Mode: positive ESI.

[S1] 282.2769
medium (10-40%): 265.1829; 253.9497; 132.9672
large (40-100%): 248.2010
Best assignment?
Best ion formula, uncertain: C18H36NO+. A better scan would help confirm this. Some main peaks are unassigned, so the spectrum may be mixed. RT = 3278 s

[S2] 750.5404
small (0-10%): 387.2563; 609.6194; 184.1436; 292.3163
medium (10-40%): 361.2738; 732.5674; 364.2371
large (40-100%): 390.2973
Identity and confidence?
Best ion formula, uncertain: C43H77NO7P+. RT = 3291 s

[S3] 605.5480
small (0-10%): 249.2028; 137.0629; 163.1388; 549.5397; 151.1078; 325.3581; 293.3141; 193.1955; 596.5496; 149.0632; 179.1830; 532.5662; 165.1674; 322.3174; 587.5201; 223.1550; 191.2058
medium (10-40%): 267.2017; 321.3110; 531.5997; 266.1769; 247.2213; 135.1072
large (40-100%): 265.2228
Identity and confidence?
Ion formula C39H73O4+; adduct and structure open. A better scan would help confirm this. RT = 3172 s

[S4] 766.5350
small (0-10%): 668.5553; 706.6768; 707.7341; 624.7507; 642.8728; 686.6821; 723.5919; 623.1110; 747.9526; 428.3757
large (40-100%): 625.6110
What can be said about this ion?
Ion formula C43H77NO8P+; adduct and structure open. A better scan would help confirm this. Some main peaks are unassigned, so the spectrum may be mixed. RT = 3168 s

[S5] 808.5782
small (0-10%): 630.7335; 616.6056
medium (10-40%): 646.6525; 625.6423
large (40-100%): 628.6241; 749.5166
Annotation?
Best ion formula, uncertain: C44H84NNaO8P+. A better scan would help confirm this. RT = 3285 s

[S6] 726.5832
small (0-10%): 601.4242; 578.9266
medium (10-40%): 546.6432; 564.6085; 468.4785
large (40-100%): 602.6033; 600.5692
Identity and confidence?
Ion formula C42H80NO8+; adduct and structure open. A better scan would help confirm this. RT = 3262 s

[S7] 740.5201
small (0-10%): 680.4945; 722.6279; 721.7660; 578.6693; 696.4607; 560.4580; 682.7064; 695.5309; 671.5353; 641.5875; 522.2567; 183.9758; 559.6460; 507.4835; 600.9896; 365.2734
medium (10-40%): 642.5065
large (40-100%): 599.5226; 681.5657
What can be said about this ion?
Best ion formula, uncertain: C41H75NO8P+. RT = 3207 s

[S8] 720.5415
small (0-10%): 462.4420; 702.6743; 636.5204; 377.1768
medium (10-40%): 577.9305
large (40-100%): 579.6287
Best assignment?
Ion formula C39H77NO8P+; adduct and structure open. The selected precursor is its M+2 isotope peak. RT = 3315 s

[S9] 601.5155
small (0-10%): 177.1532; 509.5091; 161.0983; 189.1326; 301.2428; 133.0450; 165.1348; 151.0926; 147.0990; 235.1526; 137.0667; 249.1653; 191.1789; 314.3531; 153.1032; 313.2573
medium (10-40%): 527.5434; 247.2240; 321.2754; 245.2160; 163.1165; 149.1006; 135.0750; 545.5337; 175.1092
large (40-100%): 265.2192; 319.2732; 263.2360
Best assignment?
Best ion formula, uncertain: C39H69O4+. Some main peaks are unassigned, so the spectrum may be mixed. RT = 3212 s

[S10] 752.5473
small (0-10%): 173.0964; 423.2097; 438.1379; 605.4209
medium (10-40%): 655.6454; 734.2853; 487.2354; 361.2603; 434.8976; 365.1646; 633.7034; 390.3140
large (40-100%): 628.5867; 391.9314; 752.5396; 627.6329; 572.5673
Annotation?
Ion formula C43H77NO7P+; adduct and structure open. The selected precursor is its M+2 isotope peak. RT = 3288 s

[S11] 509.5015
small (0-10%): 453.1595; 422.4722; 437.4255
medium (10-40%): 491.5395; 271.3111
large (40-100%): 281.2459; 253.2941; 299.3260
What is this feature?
Ion formula C32H65N2O2+; adduct and structure open. A better scan would help confirm this. RT = 3210 s

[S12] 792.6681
small (0-10%): 614.6230; 630.6171; 651.5333; 612.6069
medium (10-40%): 252.2682 [C17H34N+]; 282.2787 [C18H36NO+]
large (40-100%): 264.2682 [C18H34N+]
What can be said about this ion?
A weak lead: HexCer 42:2;O2, C48H91NO8, [M+H-H2O]+. RT = 3311 s

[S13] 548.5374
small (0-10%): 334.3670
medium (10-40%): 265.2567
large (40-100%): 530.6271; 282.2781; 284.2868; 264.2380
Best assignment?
Ion formula C36H70NO2+; adduct and structure open. A better scan would help confirm this. Some main peaks are unassigned, so the spectrum may be mixed. RT = 3321 s

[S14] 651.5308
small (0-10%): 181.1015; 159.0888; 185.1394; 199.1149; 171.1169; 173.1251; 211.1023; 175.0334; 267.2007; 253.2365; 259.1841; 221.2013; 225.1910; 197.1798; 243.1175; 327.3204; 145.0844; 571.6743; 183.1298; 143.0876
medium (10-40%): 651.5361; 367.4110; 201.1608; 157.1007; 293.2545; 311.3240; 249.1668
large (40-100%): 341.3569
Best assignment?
Ion formula C43H71O4+; adduct and structure open. A better scan would help confirm this. Some main peaks are unassigned, so the spectrum may be mixed. RT = 3214 s

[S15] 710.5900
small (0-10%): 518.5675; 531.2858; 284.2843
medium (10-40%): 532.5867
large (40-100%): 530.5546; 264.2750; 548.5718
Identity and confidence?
Ion formula C42H80NO7+; adduct and structure open. A better scan would help confirm this. RT = 3318 s

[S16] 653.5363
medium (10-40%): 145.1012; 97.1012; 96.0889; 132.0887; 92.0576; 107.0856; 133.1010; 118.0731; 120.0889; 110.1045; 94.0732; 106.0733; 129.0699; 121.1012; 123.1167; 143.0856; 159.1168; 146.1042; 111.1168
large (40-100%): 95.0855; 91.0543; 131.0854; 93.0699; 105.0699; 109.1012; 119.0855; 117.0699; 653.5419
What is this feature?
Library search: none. No confident formula. Low-mass fragments fit 159.1168 C12H15+, 145.1012 C11H13+, 143.0856 C11H11+, 133.1010 C10H13+, 131.0854 C10H11+, 129.0699 C10H9+, 123.1167 C9H15+, 121.1012 C9H13+, 119.0855 C9H11+, 117.0699 C9H9+, 111.1168 C8H15+, 109.1012 C8H13+, 107.0856 C8H11+, 105.0699 C8H9+, 97.1012 C7H13+, 95.0855 C7H11+, 93.0699 C7H9+, 91.0543 C7H7+. Commonly read as 91.0543 (benzyl or tropylium), though other structures fit. RT = 3329 s

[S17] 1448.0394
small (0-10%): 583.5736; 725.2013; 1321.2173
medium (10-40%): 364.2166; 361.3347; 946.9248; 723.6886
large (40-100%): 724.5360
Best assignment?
Best ion formula, uncertain: C82H149N2O14P2+. Another ion of the same compound would help confirm this. Some main peaks are unassigned, so the spectrum may be mixed. RT = 3275 s

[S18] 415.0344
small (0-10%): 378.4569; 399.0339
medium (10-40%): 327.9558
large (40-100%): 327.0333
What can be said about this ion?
Likely inorganic or metal-containing ion. A better scan would help confirm this. RT = 3311 s

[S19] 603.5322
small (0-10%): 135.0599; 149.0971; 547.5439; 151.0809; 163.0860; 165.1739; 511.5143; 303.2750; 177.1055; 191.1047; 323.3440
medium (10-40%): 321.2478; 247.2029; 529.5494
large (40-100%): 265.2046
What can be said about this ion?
Best ion formula, uncertain: C39H71O4+. Some main peaks are unassigned, so the spectrum may be mixed. RT = 3344 s

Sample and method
Species: Mus musculus
Instrument: LTQ Orbitrap Velos
Preparation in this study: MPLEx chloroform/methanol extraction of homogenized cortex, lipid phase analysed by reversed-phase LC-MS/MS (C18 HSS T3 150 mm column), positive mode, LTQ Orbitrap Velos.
Time: 4 days
Method: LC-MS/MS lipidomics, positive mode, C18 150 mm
Extract: MPLEx chloroform/methanol, lipid phase
Material: brain cortex
Strain: C57BL/6J
Treatment: mock (PBS)
Project: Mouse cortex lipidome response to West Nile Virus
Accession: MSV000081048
